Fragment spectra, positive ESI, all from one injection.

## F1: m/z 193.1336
70.065 12 C4H8N+
96.045 6 C5H6NO+ (loss of C6H11N)
96.081 2 C6H10N+ (loss of C5H7NO)
98.060 6 C5H8NO+ (loss of C6H9N)
107.052 3
120.081 2 C8H10N+ (loss of C3H7NO)
122.061 2
133.052 2 C8H7NO+•
148.077 4 C9H10NO+ (loss of C2H7N)
149.071 2 C8H9N2O+ (loss of C3H8)
150.091 2 C9H12NO+ (loss of C2H5N)
151.087 7 C8H11N2O+ (loss of C3H6)
164.072 2
169.097 5
176.071 15
177.075 2
177.103 6 C10H13N2O+ (loss of CH4)
178.110 10 C10H14N2O+•
179.114 2
191.118 6
191.155 3
193.134 100 C11H17N2O+ precursor
Assignment: Likely formula C11H16N2O ([M+H]+, ion C11H17N2O+). RT 270 s.

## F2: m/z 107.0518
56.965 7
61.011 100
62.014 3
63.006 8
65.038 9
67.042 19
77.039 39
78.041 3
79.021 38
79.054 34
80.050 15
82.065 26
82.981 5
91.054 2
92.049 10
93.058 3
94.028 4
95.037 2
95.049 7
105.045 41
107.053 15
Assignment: Likely formula C4H10OS ([M+H]+, ion C4H11OS+). RT 267 s.

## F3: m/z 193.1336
70.065 4 C4H8N+
94.065 1 C6H8N+ (loss of C5H9NO)
96.045 1 C5H6NO+ (loss of C6H11N)
96.081 1 C6H10N+ (loss of C5H7NO)
98.060 2 C5H8NO+ (loss of C6H9N)
107.051 1
123.092 1 C7H11N2+ (loss of C4H6O)
133.053 1
137.071 1 C7H9N2O+ (loss of C4H8)
148.076 2 C9H10NO+ (loss of C2H7N)
150.092 1 C9H12NO+ (loss of C2H5N)
151.087 8 C8H11N2O+ (loss of C3H6)
152.091 1
155.082 1
169.098 5
176.071 5
177.102 6 C10H13N2O+ (loss of CH4)
178.087 1
178.110 11 C10H14N2O+•
179.114 1
191.118 2
193.134 100 C11H17N2O+ precursor
Assignment: Likely formula C11H16N2O ([M+H]+, ion C11H17N2O+). RT 274 s.

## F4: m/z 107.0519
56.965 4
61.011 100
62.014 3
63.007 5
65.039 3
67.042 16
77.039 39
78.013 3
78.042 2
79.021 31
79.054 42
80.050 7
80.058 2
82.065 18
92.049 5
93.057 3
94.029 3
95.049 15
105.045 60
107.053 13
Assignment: Likely formula C4H10OS ([M+H]+, ion C4H11OS+). RT 264 s.

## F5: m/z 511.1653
203.080 25 C9H12N2NaO2+
204.083 3
267.078 100
268.081 13
269.075 5
Assignment: Ion formula probably C20H32N4NaO6S2+. Class: Carboxylic acids and derivatives. RT 248 s.

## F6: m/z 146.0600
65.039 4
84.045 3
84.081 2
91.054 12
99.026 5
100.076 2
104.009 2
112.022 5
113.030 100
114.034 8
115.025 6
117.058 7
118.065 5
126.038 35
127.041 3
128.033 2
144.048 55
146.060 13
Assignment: Composition C9H8NO+; not identified further. Much of the strong signal is not assigned to this ion. RT 282 s.

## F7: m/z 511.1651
203.080 24 C9H12N2NaO2+
204.083 3
267.078 100
268.081 13
269.075 5
Assignment: Ion formula probably C20H32N4NaO6S2+. RT 247 s.

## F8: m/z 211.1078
69.070 21 C5H9+
70.065 58 C4H8N+
72.081 100 C4H10N+
84.081 22 C5H10N+
84.960 33
85.040 56 C3H5N2O+
86.060 24 C4H8NO+
86.097 41 C5H12N+
96.081 30 C6H10N+
98.061 15 C5H8NO+
100.076 13 C5H10NO+
110.060 33 C6H8NO+
113.108 63 C6H13N2+ (loss of C4H2O3)
126.092 14 C7H12NO+ (loss of C3H3NO2)
140.107 12 C8H14NO+ (loss of C2HNO2)
141.102 37 C7H13N2O+ (loss of C3H2O2)
179.084 12
191.119 24
192.067 15
192.103 19
193.077 28
194.081 18 C10H12NO3+ (loss of NH3)
Assignment: Ion formula probably C10H15N2O3+. RT 299 s.

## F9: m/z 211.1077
69.070 29 C5H9+
70.065 87 C4H8N+
72.081 81 C4H10N+
84.080 23 C5H10N+
84.960 28
85.040 100 C3H5N2O+
86.060 31 C4H8NO+
86.096 61 C5H12N+
96.081 52 C6H10N+
110.060 53 C6H8NO+
113.108 92 C6H13N2+ (loss of C4H2O3)
124.075 20 C7H10NO+ (loss of C3H5NO2)
126.091 33 C7H12NO+ (loss of C3H3NO2)
136.076 24 C8H10NO+ (loss of C2H5NO2)
141.103 82 C7H13N2O+ (loss of C3H2O2)
154.086 23 C8H12NO2+ (loss of C2H3NO)
191.118 65
192.103 25
193.076 40
194.082 22 C10H12NO3+ (loss of NH3)
209.129 28
211.111 18
Assignment: Ion formula probably C10H15N2O3+. RT 300 s.

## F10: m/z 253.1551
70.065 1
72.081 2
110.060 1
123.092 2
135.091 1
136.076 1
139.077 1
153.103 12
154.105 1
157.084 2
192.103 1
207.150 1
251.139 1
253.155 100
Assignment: Ranked ion formulas (unconfirmed): C13H21N2O3+ (77% of fragment height). Top candidate: [M+H]+ of C13H20N2O3. If C13H21N2O3+: fragment formulas: 207.150 C12H19N2O+, 192.103 C11H14NO2+, 153.103 C8H13N2O+, 136.076 C8H10NO+, 135.091 C8H11N2+, 123.092 C7H11N2+, 110.060 C6H8NO+, 72.081 C4H10N+, 70.065 C4H8N+. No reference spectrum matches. RT 288 s.

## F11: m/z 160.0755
70.065 17
72.987 2
77.039 3 C6H5+ (loss of C4H5NO)
100.076 3
105.045 4
105.070 3
115.054 22 C9H7+ (loss of CH3NO)
116.058 3
117.057 13 C8H7N+•
118.065 8 C8H8N+ (loss of C2H2O)
119.061 8
120.056 10
130.065 62 C9H8N+ (loss of CH2O)
131.072 11
132.081 69 C9H10N+ (loss of CO)
133.084 7
142.066 8 C10H8N+ (loss of H2O)
143.073 15 C10H9N+•
145.076 3
147.079 7
158.061 2
160.076 100 C10H10NO+ precursor
Assignment: [M+H]+ of C10H9NO; a weak lead is quinolin-4-ylmethanol, OCc1ccnc2ccccc12 or something close to it. RT 236 s.
Structure candidates for C10H9NO [M+H]+, most likely first: quinolin-4-ylmethanol, OCc1ccnc2ccccc12, p=0.43; not listed, p=0.57

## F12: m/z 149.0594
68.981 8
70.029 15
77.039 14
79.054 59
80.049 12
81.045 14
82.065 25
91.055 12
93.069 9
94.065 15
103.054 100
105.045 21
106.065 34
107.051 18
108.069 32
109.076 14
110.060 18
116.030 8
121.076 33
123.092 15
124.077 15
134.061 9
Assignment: Composition C9H9O2+; not identified further. Much of the strong signal is not assigned to this ion. RT 266 s.

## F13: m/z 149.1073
59.049 1
68.982 1
79.054 1 C6H7+ (loss of C3H6N2)
80.049 2 C5H6N+ (loss of C4H7N)
82.065 1 C5H8N+ (loss of C4H5N)
92.050 1 C6H6N+ (loss of C3H7N)
94.065 2 C6H8N+ (loss of C3H5N)
106.066 1 C7H8N+ (loss of C2H5N)
108.069 3 C6H8N2+•
108.081 1 C7H10N+ (loss of C2H3N)
110.060 8
117.058 2 C8H7N+•
121.076 14 C7H9N2+ (loss of C2H4)
122.060 1
122.082 1
122.097 2 C8H12N+ (loss of HCN)
132.081 1 C9H10N+ (loss of NH3)
133.076 2 C8H9N2+ (loss of CH4)
134.060 3
134.084 1
147.093 1
149.108 100 C9H13N2+ precursor
Assignment: Likely formula C9H12N2 ([M+H]+, ion C9H13N2+). RT 290 s.

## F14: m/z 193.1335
70.065 8 C4H8N+
84.081 1 C5H10N+
96.045 4 C5H6NO+ (loss of C6H11N)
96.081 1 C6H10N+ (loss of C5H7NO)
98.060 5 C5H8NO+ (loss of C6H9N)
107.051 2
120.082 1 C8H10N+ (loss of C3H7NO)
123.092 1 C7H11N2+ (loss of C4H6O)
133.053 1 C8H7NO+•
136.076 1 C8H10NO+ (loss of C3H7N)
137.071 1 C7H9N2O+ (loss of C4H8)
148.076 4 C9H10NO+ (loss of C2H7N)
151.087 7 C8H11N2O+ (loss of C3H6)
169.097 4
176.071 11
177.103 7 C10H13N2O+ (loss of CH4)
178.087 1
178.110 10 C10H14N2O+•
179.113 1
191.119 4
191.154 1
193.134 100 C11H17N2O+ precursor
Assignment: Likely formula C11H16N2O ([M+H]+, ion C11H17N2O+). RT 271 s.

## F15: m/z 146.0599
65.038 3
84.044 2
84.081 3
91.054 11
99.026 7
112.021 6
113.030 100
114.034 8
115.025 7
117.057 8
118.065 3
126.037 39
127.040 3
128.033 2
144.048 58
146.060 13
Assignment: Composition C9H8NO+; not identified further. Much of the strong signal is not assigned to this ion. RT 281 s.

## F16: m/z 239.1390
70.065 1 C4H8N+
86.097 1
109.076 4 C6H9N2+
110.061 1
112.076 1
121.065 1 C8H9O+
121.076 1 C7H9N2+
122.060 1
127.050 1
139.087 24 C7H11N2O+
140.090 2
181.097 1
197.092 1
223.108 1
237.103 1
237.124 1
239.139 100 C12H19N2O3+ precursor
Assignment: Ion formula probably C12H19N2O3+. RT 249 s.

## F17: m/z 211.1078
70.065 94 C4H8N+
72.081 48 C4H10N+
84.080 24 C5H10N+
84.960 28
85.040 94 C3H5N2O+
86.097 84 C5H12N+
96.081 41 C6H10N+
100.076 21 C5H10NO+
110.060 36 C6H8NO+
113.107 85 C6H13N2+ (loss of C4H2O3)
124.076 20 C7H10NO+ (loss of C3H5NO2)
126.092 30 C7H12NO+ (loss of C3H3NO2)
136.076 18 C8H10NO+ (loss of C2H5NO2)
141.103 69 C7H13N2O+ (loss of C3H2O2)
162.116 20
169.134 21
182.082 25 C9H12NO3+ (loss of CH3N)
191.118 100
192.102 37
192.122 20
193.077 21
211.110 19 C10H15N2O3+ precursor
Assignment: Likely formula C10H14N2O3 ([M+H]+, ion C10H15N2O3+). RT 303 s.

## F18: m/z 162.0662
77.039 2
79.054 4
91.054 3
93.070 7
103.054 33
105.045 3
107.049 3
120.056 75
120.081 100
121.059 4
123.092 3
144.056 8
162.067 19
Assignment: Likely formula C8H7N3O ([M+H]+, ion C8H8N3O+). RT 268 s.

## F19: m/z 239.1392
70.065 1
84.081 1
86.097 1
96.044 1
109.076 5 C6H9N2+
110.060 1
112.077 1
121.065 1
121.077 2 C7H9N2+
122.061 1
123.056 1
139.087 26 C7H11N2O+
140.090 2
197.093 1
197.165 1
223.108 1
225.160 1
237.125 1
239.139 100 C12H19N2O3+ precursor
Assignment: Ion formula probably C12H19N2O3+. RT 252 s.

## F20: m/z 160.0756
67.054 4 C5H7+ (loss of C5H3NO)
70.065 20
72.987 3
78.997 3
91.054 3 C7H7+ (loss of C3H3NO)
98.060 3
100.076 4
105.045 3
105.070 3 C8H9+ (loss of C2HNO)
115.055 25 C9H7+ (loss of CH3NO)
117.058 16 C8H7N+•
118.065 6 C8H8N+ (loss of C2H2O)
119.061 11
120.056 17
130.065 63 C9H8N+ (loss of CH2O)
131.071 14
132.081 66 C9H10N+ (loss of CO)
133.084 7
142.066 8 C10H8N+ (loss of H2O)
143.073 11 C10H9N+•
147.079 3
160.076 100 C10H10NO+ precursor
Assignment: [M+H]+ of C10H9NO; a weak lead is quinolin-4-ylmethanol, OCc1ccnc2ccccc12 or something close to it. Class: Quinolines and derivatives. RT 239 s.
Structure candidates for C10H9NO [M+H]+, most likely first: quinolin-4-ylmethanol, OCc1ccnc2ccccc12, p=0.42; not listed, p=0.58

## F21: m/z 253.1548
70.065 1 C4H8N+
72.081 1 C4H10N+
86.097 1 C5H12N+
110.060 1 C6H8NO+
110.071 2
118.087 1 C5H12NO2+
120.081 1 C8H10N+
123.092 2 C7H11N2+
135.092 1 C8H11N2+
136.076 1 C8H10NO+
139.076 1 C8H11O2+
151.087 1 C8H11N2O+
153.103 10 C8H13N2O+
154.106 1
157.084 3
192.102 1 C11H14NO2+ (loss of C2H7NO)
207.150 1 C12H19N2O+ (loss of CH2O2)
210.100 1
211.108 1 C10H15N2O3+ (loss of C3H6)
251.141 2
253.155 100 C13H21N2O3+ precursor
Assignment: Ion formula probably C13H21N2O3+. This spectrum alone may not be enough to confirm it. RT 285 s.

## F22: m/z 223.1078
70.065 10 C4H8N+
72.081 13 C4H10N+
80.050 10 C5H6N+
84.081 10 C5H10N+
86.097 7 C5H12N+
92.050 8 C6H6N+
93.058 13 C6H7N+•
94.065 7 C6H8N+
96.045 24 C5H6NO+
106.065 13 C7H8N+
110.060 7 C6H8NO+
128.107 12
133.077 30 C8H9N2+ (loss of C3H6O3)
144.102 14
158.118 8
161.108 73 C10H13N2+ (loss of CH2O3)
162.111 9
177.103 8 C10H13N2O+ (loss of CH2O2)
195.113 8 C10H15N2O2+ (loss of CO)
205.098 55 C11H13N2O2+ (loss of H2O)
206.102 10
223.108 100 C11H15N2O3+ precursor
Assignment: Ion formula probably C11H15N2O3+. This spectrum alone may not be enough to confirm it. RT 228 s.

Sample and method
Acquired on: maXis
Preparation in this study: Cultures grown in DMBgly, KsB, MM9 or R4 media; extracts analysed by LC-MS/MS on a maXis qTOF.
Run details: medium: R4; run type: medium control
Project: Dataset Creation from GNPS Molcular Networking - Pseudomonas, streptomycetes, and Nocardia spp.
Repository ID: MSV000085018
